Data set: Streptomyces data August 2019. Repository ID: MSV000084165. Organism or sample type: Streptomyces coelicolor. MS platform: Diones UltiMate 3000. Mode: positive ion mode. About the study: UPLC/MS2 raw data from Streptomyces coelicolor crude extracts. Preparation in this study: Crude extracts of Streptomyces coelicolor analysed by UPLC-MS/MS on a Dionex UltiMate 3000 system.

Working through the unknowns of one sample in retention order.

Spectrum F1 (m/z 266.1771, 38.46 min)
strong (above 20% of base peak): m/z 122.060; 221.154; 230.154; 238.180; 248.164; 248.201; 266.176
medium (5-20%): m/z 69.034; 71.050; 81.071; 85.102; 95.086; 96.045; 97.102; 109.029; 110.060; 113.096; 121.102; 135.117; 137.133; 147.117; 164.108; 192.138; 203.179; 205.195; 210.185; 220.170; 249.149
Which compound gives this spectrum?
C15H24NO3+; most likely C15H23NO3 as [M+H]+. No structure assigned.
Peak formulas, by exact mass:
69.034 C4H5O+
71.050 C4H7O+
81.071 C6H9+
85.102 C6H13+
95.086 C7H11+
96.045 C5H6NO+
97.102 C7H13+
109.029 C6H5O2+
110.060 C6H8NO+
113.096 C7H13O+
121.102 C9H13+
122.060 C7H8NO+
135.117 C10H15+
137.133 C10H17+
147.117 C11H15+
164.108 C10H14NO+
192.138 C12H18NO+ (loss of C3H6O2)
210.185 C13H24NO+ (loss of C2O2)
220.170 C14H22NO+ (loss of CH2O2)
221.154 C14H21O2+ (loss of CH3NO)
230.154 C15H20NO+ (loss of 2 H2O)
238.180 C14H24NO2+ (loss of CO)
248.164 C15H22NO2+ (loss of H2O)
249.149 C15H21O3+ (loss of NH3)
266.176 C15H24NO3+ (precursor)

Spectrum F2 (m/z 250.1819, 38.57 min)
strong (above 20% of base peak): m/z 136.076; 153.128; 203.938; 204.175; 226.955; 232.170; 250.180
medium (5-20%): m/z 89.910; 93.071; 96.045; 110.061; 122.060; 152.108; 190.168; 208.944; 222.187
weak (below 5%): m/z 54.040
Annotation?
C15H24NO2+; most likely C15H23NO2 as [M+H]+. No structure assigned.
Candidates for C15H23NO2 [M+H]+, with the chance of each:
4-(4,8-dimethyl-6-oxonon-4-enyl)-1,2-dihydropyrrol-5-one, CC(=CC(=O)CC(C)C)CCCC1=CCNC1=O: 0.06
CCCCCC(O)C=CCNc1ccc(O)cc1: 0.06
other: 0.88
Peak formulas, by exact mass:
93.071 C7H9+
96.045 C5H6NO+
110.061 C6H8NO+
122.060 C7H8NO+
136.076 C8H10NO+
152.108 C9H14NO+ (loss of C6H10O)
153.128 C10H17O+ (loss of C5H7NO)
204.175 C14H22N+ (loss of CH2O2)
222.187 C14H24NO+ (loss of CO)
232.170 C15H22NO+ (loss of H2O)
250.180 C15H24NO2+ (precursor)

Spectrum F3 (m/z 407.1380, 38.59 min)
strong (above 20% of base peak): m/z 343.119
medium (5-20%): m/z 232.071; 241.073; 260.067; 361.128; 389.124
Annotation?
C21H19N4O5+; most likely C21H18N4O5 as [M+H]+. No structure assigned. Likely class: Carboxylic acids and derivatives.
Peak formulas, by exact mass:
232.071 C11H10N3O3+
241.073 C12H9N4O2+
260.067 C12H10N3O4+
343.119 C20H15N4O2+ (loss of CH2O2 + H2O)
389.124 C21H17N4O4+ (loss of H2O)

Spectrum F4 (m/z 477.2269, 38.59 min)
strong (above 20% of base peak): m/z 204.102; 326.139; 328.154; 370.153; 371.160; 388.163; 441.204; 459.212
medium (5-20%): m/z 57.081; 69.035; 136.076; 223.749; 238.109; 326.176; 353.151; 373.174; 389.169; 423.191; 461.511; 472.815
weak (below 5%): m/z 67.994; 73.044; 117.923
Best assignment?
Losses from the precursor: 2 H2O to 441.204. Fragments with one fitting formula: 69.035 C4H5O+. Ranked ion formulas (unconfirmed): C24H33N2O8+ (score 0.40, explains 82%).

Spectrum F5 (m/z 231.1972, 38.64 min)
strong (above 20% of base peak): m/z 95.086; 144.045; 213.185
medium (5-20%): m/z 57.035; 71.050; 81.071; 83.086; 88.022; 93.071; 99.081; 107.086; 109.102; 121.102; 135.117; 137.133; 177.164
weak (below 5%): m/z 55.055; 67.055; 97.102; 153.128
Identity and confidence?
The ion is C13H27O3+. This ion alone may not settle the call. Much of the strong signal is not assigned to this ion.

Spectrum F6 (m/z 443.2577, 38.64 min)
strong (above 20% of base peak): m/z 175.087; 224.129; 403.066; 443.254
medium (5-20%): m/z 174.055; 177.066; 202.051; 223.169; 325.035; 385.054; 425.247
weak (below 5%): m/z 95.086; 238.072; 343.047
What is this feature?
Best ion formula, uncertain: C25H35N2O5+.
Peak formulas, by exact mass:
95.086 C7H11+
174.055 C10H8NO2+
175.087 C10H11N2O+
177.066 C9H9N2O2+
202.051 C11H8NO3+
223.169 C14H23O2+
224.129 C12H18NO3+
238.072 C11H12NO5+
425.247 C25H33N2O4+ (loss of H2O)
443.254 C25H35N2O5+ (precursor)

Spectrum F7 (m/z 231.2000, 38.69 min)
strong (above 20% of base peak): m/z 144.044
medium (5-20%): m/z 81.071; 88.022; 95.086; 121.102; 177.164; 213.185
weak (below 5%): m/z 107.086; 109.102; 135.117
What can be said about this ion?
No confident match or formula.

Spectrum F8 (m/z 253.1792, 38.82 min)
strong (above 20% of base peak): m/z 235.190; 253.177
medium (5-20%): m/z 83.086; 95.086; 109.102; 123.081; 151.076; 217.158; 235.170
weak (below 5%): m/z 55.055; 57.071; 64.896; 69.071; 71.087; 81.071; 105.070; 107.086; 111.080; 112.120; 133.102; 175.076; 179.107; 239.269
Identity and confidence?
Losses from the precursor: 2 H2O to 217.158. Fragments with one fitting formula: 133.102 C10H13+, 123.081 C8H11O+, 109.102 C8H13+, 107.086 C8H11+, 105.070 C8H9+, 95.086 C7H11+, 83.086 C6H11+, 81.071 C6H9+, 71.087 C5H11+, 69.071 C5H9+, 57.071 C4H9+, 55.055 C4H7+.

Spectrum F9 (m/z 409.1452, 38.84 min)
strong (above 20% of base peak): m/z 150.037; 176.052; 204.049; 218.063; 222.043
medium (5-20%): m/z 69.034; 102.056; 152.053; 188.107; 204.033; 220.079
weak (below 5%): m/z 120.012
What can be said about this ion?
Fragments with one fitting formula: 102.056 C4H8NO2+, 69.034 C4H5O+. Ranked ion formulas (unconfirmed): C19H25N2O6S+ (score 0.49, explains 95%).

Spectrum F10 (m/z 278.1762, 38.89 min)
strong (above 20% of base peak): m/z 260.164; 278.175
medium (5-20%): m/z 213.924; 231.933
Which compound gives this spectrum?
Best ion formula, uncertain: C16H24NO3+.
Peak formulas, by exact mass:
260.164 C16H22NO2+ (loss of H2O)
278.175 C16H24NO3+ (precursor)

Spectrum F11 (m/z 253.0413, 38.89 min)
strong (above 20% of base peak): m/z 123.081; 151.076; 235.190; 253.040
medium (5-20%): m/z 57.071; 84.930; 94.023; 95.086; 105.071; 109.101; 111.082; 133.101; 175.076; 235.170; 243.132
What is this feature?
Best ion formula, uncertain: C12H10N2NaOS+. This ion alone may not settle the call.

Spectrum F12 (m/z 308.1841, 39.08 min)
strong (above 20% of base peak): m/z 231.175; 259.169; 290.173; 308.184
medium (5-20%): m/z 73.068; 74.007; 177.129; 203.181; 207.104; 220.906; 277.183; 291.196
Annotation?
The ion is C15H27NNaO4+. This ion alone may not settle the call.

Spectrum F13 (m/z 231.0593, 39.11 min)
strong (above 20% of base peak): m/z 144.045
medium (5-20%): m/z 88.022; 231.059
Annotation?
Tentatively 3-(4,5-dihydro-1,3-thiazole-2-carbonyl)-1H-indole, O=C(C1=NCCS1)c1c[nH]c2ccccc12 (C12H10N2OS, [M+H]+).
Candidates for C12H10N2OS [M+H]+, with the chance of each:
3-(4,5-dihydro-1,3-thiazole-2-carbonyl)-1H-indole, O=C(C1=NCCS1)c1c[nH]c2ccccc12: 0.56
other: 0.44
Peak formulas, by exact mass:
88.022 C3H6NS+
144.045 C9H6NO+ (loss of C3H5NS)
231.059 C12H11N2OS+ (precursor)

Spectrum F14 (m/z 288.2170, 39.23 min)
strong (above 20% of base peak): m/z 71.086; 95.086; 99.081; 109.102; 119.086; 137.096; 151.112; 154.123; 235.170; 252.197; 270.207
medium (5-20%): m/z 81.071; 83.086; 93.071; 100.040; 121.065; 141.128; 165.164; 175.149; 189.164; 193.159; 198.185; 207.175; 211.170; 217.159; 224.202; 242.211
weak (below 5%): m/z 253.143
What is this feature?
Best ion formula, uncertain: C15H30NO4+. A better scan would help confirm this.
Peak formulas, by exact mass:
71.086 C5H11+
81.071 C6H9+
83.086 C6H11+
93.071 C7H9+
95.086 C7H11+
99.081 C6H11O+
100.040 C4H6NO2+
109.102 C8H13+
119.086 C9H11+
121.065 C8H9O+
137.096 C9H13O+
141.128 C9H17O+
151.112 C10H15O+
154.123 C9H16NO+
165.164 C12H21+
175.149 C13H19+
189.164 C14H21+ (loss of CH9NO4)
193.159 C13H21O+ (loss of C2H9NO3)
198.185 C12H24NO+ (loss of C3H6O3)
207.175 C14H23O+ (loss of CH7NO3)
211.170 C13H23O2+ (loss of C2H7NO2)
217.159 C15H21O+ (loss of H9NO3)
224.202 C14H26NO+ (loss of CH2O2 + H2O)
235.170 C15H23O2+ (loss of 2 H2O + NH3)
242.211 C14H28NO2+ (loss of CH2O2)
252.197 C15H26NO2+ (loss of 2 H2O)
270.207 C15H28NO3+ (loss of H2O)

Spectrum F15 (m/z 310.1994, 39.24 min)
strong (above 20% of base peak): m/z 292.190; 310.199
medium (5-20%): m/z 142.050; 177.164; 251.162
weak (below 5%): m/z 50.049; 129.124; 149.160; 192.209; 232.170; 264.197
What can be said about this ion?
Best ion formula, uncertain: C15H29NNaO4+. This ion alone may not settle the call.
Peak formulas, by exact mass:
142.050 C6H8NO3+
177.164 C13H21+
232.170 C15H22NO+ (loss of H7NaO3)
251.162 C13H24NaO3+ (loss of C2H5NO)
292.190 C15H27NNaO3+ (loss of H2O)
310.199 C15H29NNaO4+ (precursor)

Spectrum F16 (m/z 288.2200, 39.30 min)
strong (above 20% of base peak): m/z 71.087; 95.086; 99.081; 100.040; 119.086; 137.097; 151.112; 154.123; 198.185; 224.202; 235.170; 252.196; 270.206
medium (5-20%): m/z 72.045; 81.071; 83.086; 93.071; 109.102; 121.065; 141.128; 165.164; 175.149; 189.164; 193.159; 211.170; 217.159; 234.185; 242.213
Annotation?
Best ion formula, uncertain: C15H30NO4+.
Peak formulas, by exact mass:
71.087 C5H11+
72.045 C3H6NO+
81.071 C6H9+
83.086 C6H11+
93.071 C7H9+
95.086 C7H11+
99.081 C6H11O+
100.040 C4H6NO2+
109.102 C8H13+
119.086 C9H11+
121.065 C8H9O+
137.097 C9H13O+
141.128 C9H17O+
151.112 C10H15O+
154.123 C9H16NO+
165.164 C12H21+
175.149 C13H19+
189.164 C14H21+ (loss of CH9NO4)
193.159 C13H21O+ (loss of C2H9NO3)
198.185 C12H24NO+ (loss of C3H6O3)
211.170 C13H23O2+ (loss of C2H7NO2)
217.159 C15H21O+ (loss of H9NO3)
224.202 C14H26NO+ (loss of CH2O2 + H2O)
234.185 C15H24NO+ (loss of 3 H2O)
235.170 C15H23O2+ (loss of 2 H2O + NH3)
242.213 C14H28NO2+ (loss of CH2O2)
252.196 C15H26NO2+ (loss of 2 H2O)
270.206 C15H28NO3+ (loss of H2O)

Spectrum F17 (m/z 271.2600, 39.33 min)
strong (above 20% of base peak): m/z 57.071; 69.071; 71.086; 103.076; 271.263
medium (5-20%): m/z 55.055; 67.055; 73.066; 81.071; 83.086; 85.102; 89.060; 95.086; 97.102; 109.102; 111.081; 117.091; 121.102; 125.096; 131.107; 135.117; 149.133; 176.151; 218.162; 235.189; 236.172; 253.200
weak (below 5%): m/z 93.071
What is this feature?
Fragments with one fitting formula: 71.086 C5H11+, 69.071 C5H9+, 67.055 C5H7+, 57.071 C4H9+, 55.055 C4H7+.

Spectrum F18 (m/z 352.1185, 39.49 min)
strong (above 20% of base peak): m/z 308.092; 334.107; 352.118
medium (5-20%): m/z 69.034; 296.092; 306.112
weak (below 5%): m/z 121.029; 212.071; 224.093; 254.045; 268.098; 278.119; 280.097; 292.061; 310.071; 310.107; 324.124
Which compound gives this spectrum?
C20H18NO5+; most likely C20H17NO5 as [M+H]+. No structure assigned.
Peak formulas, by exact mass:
69.034 C4H5O+
121.029 C7H5O2+
212.071 C13H10NO2+
254.045 C14H8NO4+ (loss of C6H10O)
268.098 C16H14NO3+ (loss of C4H4O2)
278.119 C18H16NO2+ (loss of C2H2O3)
280.097 C17H14NO3+ (loss of C3H4O2)
292.061 C17H10NO4+ (loss of C3H8O)
296.092 C17H14NO4+ (loss of C3H4O)
306.112 C19H16NO3+ (loss of CH2O2)
308.092 C18H14NO4+ (loss of C2H4O)
310.071 C17H12NO5+ (loss of C3H6)
310.107 C18H16NO4+ (loss of C2H2O)
324.124 C19H18NO4+ (loss of CO)
334.107 C20H16NO4+ (loss of H2O)
352.118 C20H18NO5+ (precursor)

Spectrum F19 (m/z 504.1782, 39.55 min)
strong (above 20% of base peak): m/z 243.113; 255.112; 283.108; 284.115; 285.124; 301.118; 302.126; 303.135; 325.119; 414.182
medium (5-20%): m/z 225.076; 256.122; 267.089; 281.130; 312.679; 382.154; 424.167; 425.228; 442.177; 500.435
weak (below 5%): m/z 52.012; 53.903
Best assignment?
C27H26N3O7+; most likely C27H25N3O7 as [M+H]+. No structure assigned.
Peak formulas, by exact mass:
225.076 C11H13O5+
243.113 C14H15N2O2+
255.112 C15H15N2O2+
267.089 C16H13NO3+•
281.130 C17H17N2O2+
283.108 C16H15N2O3+
284.115 C13H18NO6+
285.124 C16H17N2O3+
301.118 C16H17N2O4+
303.135 C16H19N2O4+
325.119 C18H17N2O4+
414.182 C25H24N3O3+ (loss of C2H2O4)
424.167 C26H22N3O3+ (loss of CH4O4)
442.177 C26H24N3O4+ (loss of CH2O3)
